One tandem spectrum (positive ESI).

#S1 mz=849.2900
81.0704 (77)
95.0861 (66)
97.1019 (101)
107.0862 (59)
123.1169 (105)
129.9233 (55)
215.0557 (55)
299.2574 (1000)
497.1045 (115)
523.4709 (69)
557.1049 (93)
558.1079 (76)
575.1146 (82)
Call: Fragments with one fitting formula: 123.1169 C9H15+, 107.0862 C8H11+, 97.1019 C7H13+, 95.0861 C7H11+, 81.0704 C6H9+. Formula: undetermined. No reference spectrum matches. RT 7.5 min.

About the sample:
Acquired on: Q Exactive
Preparation in this study: 137 standards mixed equimolar at 10 uM, serial 1:10 dilutions to 100 pM; analysed on a Q Exactive, injected in triplicate on different days.
Material: mixture of 137 standard compounds
Run type: standard
Method: Q Exactive
Dose: 10 uM
Project: 137 Standarts QE No Background
Tags: Calibration Curve, 137 Standards
